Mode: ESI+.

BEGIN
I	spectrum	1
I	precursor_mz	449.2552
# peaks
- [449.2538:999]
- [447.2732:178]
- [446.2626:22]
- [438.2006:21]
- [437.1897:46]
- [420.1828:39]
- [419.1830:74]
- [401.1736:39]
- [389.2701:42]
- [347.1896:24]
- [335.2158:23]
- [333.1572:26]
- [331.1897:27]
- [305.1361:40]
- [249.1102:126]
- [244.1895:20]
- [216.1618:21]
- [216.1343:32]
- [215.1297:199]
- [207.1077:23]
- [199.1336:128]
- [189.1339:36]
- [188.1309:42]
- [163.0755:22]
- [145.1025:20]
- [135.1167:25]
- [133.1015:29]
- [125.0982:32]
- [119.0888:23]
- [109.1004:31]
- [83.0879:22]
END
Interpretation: Small ions: 145.1025 C11H13+, 135.1167 C10H15+, 133.1015 C10H13+. No formula scored well. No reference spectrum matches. Eluted at 433 s.

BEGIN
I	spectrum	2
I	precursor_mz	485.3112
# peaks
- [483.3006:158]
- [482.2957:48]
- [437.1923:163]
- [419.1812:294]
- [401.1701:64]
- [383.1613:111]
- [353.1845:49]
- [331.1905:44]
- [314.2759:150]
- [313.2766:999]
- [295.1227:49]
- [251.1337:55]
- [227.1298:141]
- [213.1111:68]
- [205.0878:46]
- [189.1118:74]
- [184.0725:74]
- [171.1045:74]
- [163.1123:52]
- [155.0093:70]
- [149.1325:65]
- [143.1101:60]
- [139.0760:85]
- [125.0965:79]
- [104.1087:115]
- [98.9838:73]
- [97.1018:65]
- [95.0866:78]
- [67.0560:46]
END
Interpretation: Best ion formula, uncertain: C26H45O8+. Eluted at 434 s.
Annotated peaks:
- 95.0866 C7H11+
- 97.1018 C7H13+
- 125.0965 C8H13O+
- 139.0760 C8H11O2+
- 149.1325 C11H17+
- 163.1123 C11H15O+
- 189.1118 C9H17O4+
- 205.0878 C12H13O3+
- 213.1111 C11H17O4+
- 227.1298 C12H19O4+
- 313.2766 C19H37O3+

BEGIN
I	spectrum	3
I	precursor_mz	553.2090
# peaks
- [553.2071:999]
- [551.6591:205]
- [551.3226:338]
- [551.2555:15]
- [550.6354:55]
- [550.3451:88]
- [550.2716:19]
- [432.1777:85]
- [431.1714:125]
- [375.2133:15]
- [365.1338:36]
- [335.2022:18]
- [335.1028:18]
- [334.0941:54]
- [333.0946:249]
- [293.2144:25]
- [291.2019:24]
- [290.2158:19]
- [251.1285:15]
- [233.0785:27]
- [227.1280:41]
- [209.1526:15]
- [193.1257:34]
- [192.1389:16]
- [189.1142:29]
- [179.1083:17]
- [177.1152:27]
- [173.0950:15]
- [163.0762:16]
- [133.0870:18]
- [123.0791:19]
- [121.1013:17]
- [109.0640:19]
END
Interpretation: Best ion formula, uncertain: C28H34NaO10+. This scan alone may not settle the call. Eluted at 442 s.

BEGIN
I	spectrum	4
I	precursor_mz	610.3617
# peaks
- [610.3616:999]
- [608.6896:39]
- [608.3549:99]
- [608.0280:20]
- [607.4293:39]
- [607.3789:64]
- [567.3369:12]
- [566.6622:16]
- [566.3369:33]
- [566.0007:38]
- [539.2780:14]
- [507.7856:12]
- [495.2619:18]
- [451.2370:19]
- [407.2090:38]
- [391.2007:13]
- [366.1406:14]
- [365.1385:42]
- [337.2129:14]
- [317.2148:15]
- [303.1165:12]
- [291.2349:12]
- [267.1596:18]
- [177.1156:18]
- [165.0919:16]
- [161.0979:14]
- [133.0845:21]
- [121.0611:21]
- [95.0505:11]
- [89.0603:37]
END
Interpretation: Small ions: 95.0505 C6H7O+, 89.0603 C4H9O2+. No formula scored well. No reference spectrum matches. Eluted at 445 s.

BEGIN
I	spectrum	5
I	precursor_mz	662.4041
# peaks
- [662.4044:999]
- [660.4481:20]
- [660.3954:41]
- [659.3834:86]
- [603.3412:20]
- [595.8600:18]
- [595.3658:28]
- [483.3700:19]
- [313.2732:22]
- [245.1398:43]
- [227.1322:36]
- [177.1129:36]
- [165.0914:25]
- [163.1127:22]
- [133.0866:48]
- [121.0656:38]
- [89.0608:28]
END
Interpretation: Small ions: 163.1127 C11H15O+, 89.0608 C4H9O2+. No formula scored well. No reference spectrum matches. Eluted at 452 s.

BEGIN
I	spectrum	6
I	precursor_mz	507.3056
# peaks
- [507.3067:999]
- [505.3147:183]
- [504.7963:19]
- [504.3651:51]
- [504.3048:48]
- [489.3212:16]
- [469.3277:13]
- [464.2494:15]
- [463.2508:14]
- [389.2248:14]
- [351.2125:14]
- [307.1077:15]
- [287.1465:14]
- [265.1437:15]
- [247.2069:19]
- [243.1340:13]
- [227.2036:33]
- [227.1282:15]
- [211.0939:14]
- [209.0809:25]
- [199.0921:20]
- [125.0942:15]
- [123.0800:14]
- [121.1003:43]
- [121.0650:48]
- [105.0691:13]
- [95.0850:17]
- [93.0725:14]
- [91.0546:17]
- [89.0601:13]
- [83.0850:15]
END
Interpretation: Small ions: 91.0546 C7H7+, 89.0601 C4H9O2+, 83.0850 C6H11+. No formula scored well. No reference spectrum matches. Eluted at 454 s.

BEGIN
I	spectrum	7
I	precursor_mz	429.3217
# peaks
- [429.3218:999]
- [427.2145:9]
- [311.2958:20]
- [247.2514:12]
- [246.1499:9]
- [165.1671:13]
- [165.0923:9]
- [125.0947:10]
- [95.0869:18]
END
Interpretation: Best ion formula, uncertain: C24H45O6+. Eluted at 476 s.

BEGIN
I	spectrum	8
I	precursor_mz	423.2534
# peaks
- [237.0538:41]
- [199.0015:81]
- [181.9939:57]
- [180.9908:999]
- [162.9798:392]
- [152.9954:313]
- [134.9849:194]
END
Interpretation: Tentatively dibutyl 2-dibutoxyphosphorylbutanedioate, CCCCOC(=O)CC(C(=O)OCCCC)P(=O)(OCCCC)OCCCC (C20H39O7P, [M+H]+). This scan alone may not settle the call. Eluted at 484 s.
Candidates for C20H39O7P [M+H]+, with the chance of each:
- dibutyl 2-dibutoxyphosphorylbutanedioate, CCCCOC(=O)CC(C(=O)OCCCC)P(=O)(OCCCC)OCCCC, p=0.52
- something else, p=0.48
Annotated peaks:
- 134.9849 C3H4O4P+
- 152.9954 C3H6O5P+
- 162.9798 C4H4O5P+
- 180.9908 C4H6O6P+
- 237.0538 C8H14O6P+

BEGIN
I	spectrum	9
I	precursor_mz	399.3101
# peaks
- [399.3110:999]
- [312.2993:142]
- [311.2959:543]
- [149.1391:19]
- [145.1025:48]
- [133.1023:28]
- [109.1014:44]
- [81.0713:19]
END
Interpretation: Formula candidates: C23H43O5+, score 0.60. Top candidate: [M+H]+ of C23H42O5. Under C23H43O5+: main product ions: 311.2959 C20H39O2+, 145.1025 C11H13+, 133.1023 C10H13+, 109.1014 C8H13+. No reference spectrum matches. Eluted at 497 s.

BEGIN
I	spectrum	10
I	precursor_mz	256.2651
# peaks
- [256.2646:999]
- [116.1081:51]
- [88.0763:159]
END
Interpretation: Likely formula C16H33NO ([M+H]+, ion C16H34NO+). This scan alone may not settle the call. Eluted at 502 s.
Candidates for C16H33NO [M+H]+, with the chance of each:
- Palmitamide, CCCCCCCCCCCCCCCC(N)=O, p=0.22
- N-dodecylbutanamide, CCCCCCCCCCCCNC(=O)CCC, p=0.03
- something else, p=0.75
Annotated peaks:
- 88.0763 C4H10NO+
- 116.1081 C6H14NO+
- 256.2646 precursor

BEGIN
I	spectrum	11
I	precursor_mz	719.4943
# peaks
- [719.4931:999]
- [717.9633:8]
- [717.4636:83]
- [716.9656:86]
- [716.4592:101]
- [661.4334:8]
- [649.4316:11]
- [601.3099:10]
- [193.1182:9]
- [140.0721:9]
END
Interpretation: Best ion formula, uncertain: C36H72NaO12+. This ion alone may not settle the call. Eluted at 531 s.

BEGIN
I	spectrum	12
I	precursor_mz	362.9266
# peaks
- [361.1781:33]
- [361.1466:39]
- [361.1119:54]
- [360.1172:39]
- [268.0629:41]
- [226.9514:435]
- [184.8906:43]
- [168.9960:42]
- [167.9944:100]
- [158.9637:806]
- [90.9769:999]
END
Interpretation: Likely inorganic or metal-containing ion. Eluted at 791 s.

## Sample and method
Organism or sample type: Homo sapiens
Acquired on: maXis
Preparation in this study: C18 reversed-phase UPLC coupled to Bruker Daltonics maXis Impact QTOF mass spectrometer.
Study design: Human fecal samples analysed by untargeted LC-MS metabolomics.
Material: feces
Method: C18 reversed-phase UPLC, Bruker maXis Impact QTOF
Study: ONR - Human- QTOF
